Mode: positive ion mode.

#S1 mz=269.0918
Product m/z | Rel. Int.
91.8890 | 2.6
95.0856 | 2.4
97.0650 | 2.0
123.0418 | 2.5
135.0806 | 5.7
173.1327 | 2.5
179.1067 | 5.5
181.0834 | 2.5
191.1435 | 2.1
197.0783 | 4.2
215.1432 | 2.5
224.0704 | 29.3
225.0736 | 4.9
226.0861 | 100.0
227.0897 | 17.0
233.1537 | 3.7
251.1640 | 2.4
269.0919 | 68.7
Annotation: C15H13N2O3+; most likely C15H12N2O3 as [M+H]+. No structure assigned. A better scan would help confirm this. (p = 0.82). Elutes at 2.8 min.
Assigned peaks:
  224.0704 C14H10NO2+
  226.0861 C14H12NO2+
  269.0919 C15H13N2O3+ precursor
Candidates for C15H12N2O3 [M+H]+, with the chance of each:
  NC(=O)N1c2ccccc2C(=O)Cc2cccc(O)c21 (in silico), p=0.10
  2,3-Dihydroxycarbamazepine, NC(=O)N1c2ccccc2C=Cc2cc(O)c(O)cc21, p=0.03
  5,6-dihydroxybenzo[b][1]benzazepine-11-carboxamide, NC(=O)N1c2ccccc2C(O)=C(O)c2ccccc21, p=0.03
  something else, p=0.84

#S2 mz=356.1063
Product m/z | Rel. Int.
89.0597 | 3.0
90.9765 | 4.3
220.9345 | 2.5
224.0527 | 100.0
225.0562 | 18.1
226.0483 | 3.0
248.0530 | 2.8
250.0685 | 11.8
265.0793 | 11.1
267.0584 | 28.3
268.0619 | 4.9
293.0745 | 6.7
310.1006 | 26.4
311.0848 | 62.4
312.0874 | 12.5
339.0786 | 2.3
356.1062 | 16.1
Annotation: Candidate ion formulas, none certain: C18H18N3O3S+ (78% of fragment height); C12H19N3NaO8+ (67% of fragment height). If right, neutral C18H17N3O3S, [M+H]+. If C18H18N3O3S+: fragments: 311.0848 C17H15N2O2S+, 310.1006 C17H16N3OS+, 293.0745 C17H13N2OS+, 267.0584 C15H11N2OS+, 265.0793 C16H13N2S+, 250.0685 C16H12NS+, 224.0527 C14H10NS+. Mass differences fit CH3NO to 311.0848, CH2O2 to 310.1006. Elutes at 2.8 min.

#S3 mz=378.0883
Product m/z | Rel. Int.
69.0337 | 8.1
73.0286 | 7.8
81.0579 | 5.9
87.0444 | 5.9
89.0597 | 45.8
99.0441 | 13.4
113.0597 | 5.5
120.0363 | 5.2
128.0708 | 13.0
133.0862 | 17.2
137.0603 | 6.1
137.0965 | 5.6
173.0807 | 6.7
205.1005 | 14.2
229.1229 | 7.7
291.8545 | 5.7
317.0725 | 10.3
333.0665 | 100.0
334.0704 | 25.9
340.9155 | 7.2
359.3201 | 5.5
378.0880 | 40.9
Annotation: Mass differences fit CH3NO to 333.0665. Fragments with one fitting formula: 173.0807 C8H13O4+, 137.0965 C9H13O+, 133.0862 C6H13O3+, 128.0708 C6H10NO2+, 113.0597 C6H9O2+, 99.0441 C5H7O2+, 89.0597 C4H9O2+, 87.0444 C4H7O2+, 73.0286 C3H5O2+, 69.0337 C4H5O+. Often a marker: 133.0862 (polyethylene glycol unit), 89.0597 (polyethylene glycol unit); isomers are possible. Elutes at 2.8 min.

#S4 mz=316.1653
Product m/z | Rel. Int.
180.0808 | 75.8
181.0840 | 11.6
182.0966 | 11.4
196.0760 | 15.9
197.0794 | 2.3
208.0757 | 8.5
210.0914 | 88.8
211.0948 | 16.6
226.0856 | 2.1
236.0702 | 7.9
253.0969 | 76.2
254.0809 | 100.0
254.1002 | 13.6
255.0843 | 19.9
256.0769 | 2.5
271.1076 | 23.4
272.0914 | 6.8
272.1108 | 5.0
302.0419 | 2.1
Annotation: Ion formula probably C17H22N3O3+. Another ion of the same compound would help confirm this. (p = 0.81). Elutes at 2.9 min.
Assigned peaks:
  180.0808 C13H10N+
  182.0966 C13H12N+
  196.0760 C13H10NO+
  208.0757 C14H10NO+
  210.0914 C14H12NO+
  253.0969 C15H13N2O2+
  271.1076 C15H15N2O3+

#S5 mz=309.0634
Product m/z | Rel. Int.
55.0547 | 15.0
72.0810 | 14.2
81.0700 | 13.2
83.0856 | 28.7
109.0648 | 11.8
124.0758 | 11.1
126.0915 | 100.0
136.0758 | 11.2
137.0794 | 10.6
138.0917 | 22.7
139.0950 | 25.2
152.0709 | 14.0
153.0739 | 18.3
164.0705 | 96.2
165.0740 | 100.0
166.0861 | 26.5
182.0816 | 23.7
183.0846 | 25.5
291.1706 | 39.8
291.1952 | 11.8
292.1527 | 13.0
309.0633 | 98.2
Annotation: Composition C15H14KN2O3+; not identified further. Another ion of the same compound would help confirm this. Elutes at 2.9 min.

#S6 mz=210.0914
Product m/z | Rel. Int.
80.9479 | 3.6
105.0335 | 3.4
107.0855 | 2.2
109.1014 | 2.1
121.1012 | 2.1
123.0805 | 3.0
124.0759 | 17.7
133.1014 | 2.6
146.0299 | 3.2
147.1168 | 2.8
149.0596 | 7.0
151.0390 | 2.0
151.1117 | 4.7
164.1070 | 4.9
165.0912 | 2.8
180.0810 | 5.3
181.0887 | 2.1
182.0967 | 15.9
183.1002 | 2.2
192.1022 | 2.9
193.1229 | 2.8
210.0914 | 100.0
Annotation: Composition C14H12NO+; not identified further. A better scan would help confirm this. Elutes at 2.9 min.

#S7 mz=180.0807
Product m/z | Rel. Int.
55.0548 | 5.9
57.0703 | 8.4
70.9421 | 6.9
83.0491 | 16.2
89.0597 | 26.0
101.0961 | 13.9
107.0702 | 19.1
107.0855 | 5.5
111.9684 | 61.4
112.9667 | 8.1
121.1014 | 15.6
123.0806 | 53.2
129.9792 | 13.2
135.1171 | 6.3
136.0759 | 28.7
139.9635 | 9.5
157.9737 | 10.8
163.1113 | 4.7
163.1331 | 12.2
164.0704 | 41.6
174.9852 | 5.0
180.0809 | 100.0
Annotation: Composition C13H10N+; not identified further. May be an in-source fragment. Some main peaks are unassigned, so the spectrum may be mixed. Elutes at 2.9 min.

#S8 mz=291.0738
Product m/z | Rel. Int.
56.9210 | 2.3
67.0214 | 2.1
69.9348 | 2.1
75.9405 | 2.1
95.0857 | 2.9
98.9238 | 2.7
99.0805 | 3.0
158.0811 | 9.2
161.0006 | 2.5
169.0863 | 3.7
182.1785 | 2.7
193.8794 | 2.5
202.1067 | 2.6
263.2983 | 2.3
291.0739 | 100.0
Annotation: Composition C15H12N2NaO3+; not identified further. Another ion of the same compound would help confirm this. Elutes at 2.9 min.

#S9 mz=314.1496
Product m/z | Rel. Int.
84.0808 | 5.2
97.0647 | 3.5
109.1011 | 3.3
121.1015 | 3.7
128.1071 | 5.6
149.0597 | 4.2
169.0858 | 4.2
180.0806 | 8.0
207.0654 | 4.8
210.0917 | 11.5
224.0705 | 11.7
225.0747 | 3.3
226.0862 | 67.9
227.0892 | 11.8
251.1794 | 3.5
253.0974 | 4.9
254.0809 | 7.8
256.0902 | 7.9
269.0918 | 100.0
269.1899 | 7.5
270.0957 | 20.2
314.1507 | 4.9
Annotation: Candidate ion formulas, none certain: C17H20N3O3+ (73% of fragment height). If right, neutral C17H19N3O3, [M+H]+. If C17H20N3O3+: assigned ions: 269.0918 C15H13N2O3+, 254.0809 C15H12NO3+, 253.0974 C15H13N2O2+, 226.0862 C14H12NO2+, 224.0705 C14H10NO2+, 210.0917 C14H12NO+, 180.0806 C13H10N+, 169.0858 C9H13O3+, 149.0597 C9H9O2+, 128.1071 C7H14NO+, 84.0808 C5H10N+. Mass differences fit C2H7N to 269.0918. Elutes at 3.0 min.

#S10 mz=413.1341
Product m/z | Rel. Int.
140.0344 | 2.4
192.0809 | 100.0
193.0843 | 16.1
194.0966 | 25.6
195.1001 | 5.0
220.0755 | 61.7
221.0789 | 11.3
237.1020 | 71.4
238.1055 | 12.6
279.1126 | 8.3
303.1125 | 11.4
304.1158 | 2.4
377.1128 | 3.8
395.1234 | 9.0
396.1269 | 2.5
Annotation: [M+H]+ of C21H20N2O7; best candidate, uncertain: carbamazepine N-glucuronide, O=C(O)C1OC(NC(=O)N2c3ccccc3C=Cc3ccccc32)C(O)C(O)C1O. Class: Benzazepines. (p = 0.54). Elutes at 3.2 min.
Assigned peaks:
  192.0809 C14H10N+
  194.0966 C14H12N+
  220.0755 C15H10NO+
  237.1020 C15H13N2O+
  279.1126 C17H15N2O2+
  303.1125 C19H15N2O2+
  395.1234 C21H19N2O6+
Candidates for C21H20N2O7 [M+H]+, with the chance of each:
  carbamazepine N-glucuronide, O=C(O)C1OC(NC(=O)N2c3ccccc3C=Cc3ccccc32)C(O)C(O)C1O, p=0.54
  O=C(O)C1OC(O)C(NC(=O)N2c3ccccc3C=Cc3ccccc32)C(O)C1O (in silico), p=0.03
  something else, p=0.43

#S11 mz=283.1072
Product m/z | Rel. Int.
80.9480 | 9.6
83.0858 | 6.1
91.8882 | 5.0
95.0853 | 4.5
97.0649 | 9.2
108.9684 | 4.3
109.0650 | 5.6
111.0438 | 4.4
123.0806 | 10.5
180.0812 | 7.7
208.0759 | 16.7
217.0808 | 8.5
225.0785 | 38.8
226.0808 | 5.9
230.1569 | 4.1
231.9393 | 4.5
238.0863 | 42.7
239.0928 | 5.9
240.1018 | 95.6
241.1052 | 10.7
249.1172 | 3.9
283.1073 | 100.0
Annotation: C16H15N2O3+; most likely C16H14N2O3 as [M+H]+. No structure assigned. (p = 0.85). Elutes at 3.3 min.
Assigned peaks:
  97.0649 C6H9O+
  109.0650 C7H9O+
  111.0438 C6H7O2+
  123.0806 C8H11O+
  180.0812 C13H10N+
  208.0759 C14H10NO+
  225.0785 C14H11NO2+•
  238.0863 C15H12NO2+
  240.1018 C15H14NO2+
  283.1073 C16H15N2O3+ precursor
Candidates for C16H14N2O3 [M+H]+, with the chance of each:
  3-hydroxy-2-methoxybenzo[b][1]benzazepine-11-carboxamide, COc1cc2c(cc1O)C=Cc1ccccc1N2C(N)=O, p=0.27
  3-hydroxy-4-methoxybenzo[b][1]benzazepine-11-carboxamide, COc1c(O)ccc2c1C=Cc1ccccc1N2C(N)=O, p=0.03
  something else, p=0.70

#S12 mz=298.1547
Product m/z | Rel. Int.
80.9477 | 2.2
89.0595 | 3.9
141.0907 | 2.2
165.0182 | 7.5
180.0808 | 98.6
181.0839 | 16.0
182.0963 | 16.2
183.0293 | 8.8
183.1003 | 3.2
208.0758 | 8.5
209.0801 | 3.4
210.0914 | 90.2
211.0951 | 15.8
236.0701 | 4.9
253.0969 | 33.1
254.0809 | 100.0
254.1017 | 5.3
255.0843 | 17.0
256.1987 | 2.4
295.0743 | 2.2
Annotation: Ion formula probably C17H20N3O2+. (p = 0.90). Elutes at 3.3 min.
Assigned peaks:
  180.0808 C13H10N+
  182.0963 C13H12N+
  208.0758 C14H10NO+
  210.0914 C14H12NO+
  253.0969 C15H13N2O2+

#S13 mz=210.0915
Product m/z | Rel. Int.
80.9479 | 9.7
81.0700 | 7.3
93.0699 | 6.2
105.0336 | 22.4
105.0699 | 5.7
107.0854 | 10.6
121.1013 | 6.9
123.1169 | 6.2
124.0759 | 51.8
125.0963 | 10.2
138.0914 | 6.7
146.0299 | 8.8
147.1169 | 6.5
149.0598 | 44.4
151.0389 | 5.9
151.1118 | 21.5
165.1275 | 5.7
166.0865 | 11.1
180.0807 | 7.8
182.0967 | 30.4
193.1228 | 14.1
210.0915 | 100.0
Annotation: Composition C14H12NO+; not identified further. Another ion of the same compound would help confirm this. Elutes at 3.3 min.

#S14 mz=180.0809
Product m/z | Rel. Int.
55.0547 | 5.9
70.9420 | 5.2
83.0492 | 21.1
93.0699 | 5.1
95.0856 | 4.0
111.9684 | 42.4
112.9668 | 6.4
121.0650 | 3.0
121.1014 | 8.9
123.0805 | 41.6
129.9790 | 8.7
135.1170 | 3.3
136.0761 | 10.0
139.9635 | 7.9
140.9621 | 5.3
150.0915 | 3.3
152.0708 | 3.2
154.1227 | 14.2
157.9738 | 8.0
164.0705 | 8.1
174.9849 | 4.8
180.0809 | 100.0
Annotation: Composition C13H10N+; not identified further. May be an in-source fragment. Some main peaks are unassigned, so the spectrum may be mixed. Elutes at 3.3 min.

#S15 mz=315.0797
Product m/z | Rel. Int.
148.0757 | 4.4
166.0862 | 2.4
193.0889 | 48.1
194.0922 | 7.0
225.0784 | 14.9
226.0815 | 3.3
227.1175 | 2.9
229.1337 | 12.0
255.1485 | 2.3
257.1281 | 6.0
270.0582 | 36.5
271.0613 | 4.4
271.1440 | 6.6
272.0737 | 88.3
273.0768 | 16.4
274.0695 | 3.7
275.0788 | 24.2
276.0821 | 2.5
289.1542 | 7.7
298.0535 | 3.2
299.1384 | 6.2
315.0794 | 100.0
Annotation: C16H15N2O3S+; most likely C16H14N2O3S as [M+H]+. No structure assigned. (p = 0.88). Elutes at 3.3 min.
Assigned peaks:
  148.0757 C9H10NO+
  193.0889 C14H11N+•
  225.0784 C14H11NO2+•
  270.0582 C15H12NO2S+
  272.0737 C15H14NO2S+
  315.0794 C16H15N2O3S+ precursor

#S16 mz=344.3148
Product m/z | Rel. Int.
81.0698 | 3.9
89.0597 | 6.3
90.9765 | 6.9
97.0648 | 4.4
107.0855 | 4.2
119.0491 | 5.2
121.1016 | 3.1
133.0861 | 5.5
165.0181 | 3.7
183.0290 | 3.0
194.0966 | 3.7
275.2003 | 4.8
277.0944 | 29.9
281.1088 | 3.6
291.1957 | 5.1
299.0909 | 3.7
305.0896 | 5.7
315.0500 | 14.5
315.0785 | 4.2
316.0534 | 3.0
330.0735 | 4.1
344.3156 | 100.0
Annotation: Ion formula probably C20H42NO3+. A better scan would help confirm this. Elutes at 3.3 min.

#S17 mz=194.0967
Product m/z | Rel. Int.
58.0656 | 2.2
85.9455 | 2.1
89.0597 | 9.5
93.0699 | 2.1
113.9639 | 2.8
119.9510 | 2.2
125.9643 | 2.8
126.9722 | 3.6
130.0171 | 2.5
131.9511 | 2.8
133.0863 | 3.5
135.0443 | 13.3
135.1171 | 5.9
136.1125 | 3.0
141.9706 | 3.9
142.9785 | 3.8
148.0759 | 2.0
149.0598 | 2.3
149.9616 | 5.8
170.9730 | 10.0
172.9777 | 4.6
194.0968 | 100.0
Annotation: Fragments with one fitting formula: 133.0863 C6H13O3+, 89.0597 C4H9O2+, 58.0656 C3H8N+. Often a marker: 133.0863 (polyethylene glycol unit), 89.0597 (polyethylene glycol unit); isomers are possible. Elutes at 3.3 min.

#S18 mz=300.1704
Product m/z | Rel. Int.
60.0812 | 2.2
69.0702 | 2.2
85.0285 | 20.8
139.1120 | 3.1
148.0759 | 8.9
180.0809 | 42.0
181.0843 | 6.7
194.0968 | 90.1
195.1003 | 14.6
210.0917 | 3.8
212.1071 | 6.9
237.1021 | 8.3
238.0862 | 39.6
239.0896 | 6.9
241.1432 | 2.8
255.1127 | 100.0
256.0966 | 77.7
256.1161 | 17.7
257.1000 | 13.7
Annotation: Ion formula probably C17H22N3O2+. (p = 0.89). Elutes at 3.3 min.
Assigned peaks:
  85.0285 C4H5O2+
  148.0759 C9H10NO+
  180.0809 C13H10N+
  194.0968 C14H12N+
  212.1071 C14H14NO+
  237.1021 C15H13N2O+
  255.1127 C15H15N2O2+

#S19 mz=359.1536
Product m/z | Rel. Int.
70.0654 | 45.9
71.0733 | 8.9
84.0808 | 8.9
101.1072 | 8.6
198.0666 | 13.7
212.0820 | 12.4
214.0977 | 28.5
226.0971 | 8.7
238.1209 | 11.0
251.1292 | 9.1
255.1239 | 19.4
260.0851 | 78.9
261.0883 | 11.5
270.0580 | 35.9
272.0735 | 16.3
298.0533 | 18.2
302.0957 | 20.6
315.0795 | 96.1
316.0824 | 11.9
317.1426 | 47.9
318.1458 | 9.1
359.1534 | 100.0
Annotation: Mass differences fit C2H2O to 317.1426. Fragments with one fitting formula: 101.1072 C5H13N2+, 84.0808 C5H10N+, 70.0654 C4H8N+. Often a marker: 70.0654 (proline immonium); isomers are possible. Elutes at 3.3 min.

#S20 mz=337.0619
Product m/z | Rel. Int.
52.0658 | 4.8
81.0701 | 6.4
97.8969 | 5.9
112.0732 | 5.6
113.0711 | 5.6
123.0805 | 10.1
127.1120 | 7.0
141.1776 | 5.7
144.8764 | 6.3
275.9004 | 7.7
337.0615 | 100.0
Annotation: Composition C16H14N2NaO3S+; not identified further. Another ion of the same compound would help confirm this. Elutes at 3.3 min.

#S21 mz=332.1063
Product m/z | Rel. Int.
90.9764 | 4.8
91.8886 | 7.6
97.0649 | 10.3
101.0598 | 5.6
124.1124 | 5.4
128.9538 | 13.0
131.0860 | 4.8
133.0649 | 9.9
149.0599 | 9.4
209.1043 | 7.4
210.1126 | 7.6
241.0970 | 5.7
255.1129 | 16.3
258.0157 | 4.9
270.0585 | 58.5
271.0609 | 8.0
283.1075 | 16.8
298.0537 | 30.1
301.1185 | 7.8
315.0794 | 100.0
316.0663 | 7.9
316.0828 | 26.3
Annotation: Ion formula probably C16H18N3O3S+. (p = 0.66). Elutes at 3.3 min.
Assigned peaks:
  97.0649 C6H9O+
  101.0598 C5H9O2+
  124.1124 C8H14N+
  131.0860 C10H11+
  133.0649 C9H9O+
  149.0599 C9H9O2+
  241.0970 C14H13N2O2+
  255.1129 C15H15N2O2+
  270.0585 C15H12NO2S+
  283.1075 C16H15N2O3+
  315.0794 C16H15N2O3S+

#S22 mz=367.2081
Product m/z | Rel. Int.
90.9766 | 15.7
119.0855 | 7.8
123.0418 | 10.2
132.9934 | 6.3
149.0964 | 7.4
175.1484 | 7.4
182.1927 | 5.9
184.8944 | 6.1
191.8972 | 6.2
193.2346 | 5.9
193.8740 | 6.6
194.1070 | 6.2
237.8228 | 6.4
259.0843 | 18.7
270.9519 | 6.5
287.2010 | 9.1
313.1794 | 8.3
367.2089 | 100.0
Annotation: Ion formula probably C18H32NaO6+. A better scan would help confirm this. Elutes at 3.4 min.

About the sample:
Organism or sample type: Homo sapiens
Mass spectrometer: Q Exactive
This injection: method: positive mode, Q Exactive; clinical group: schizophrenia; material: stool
Study: Schizophrenia and aging study
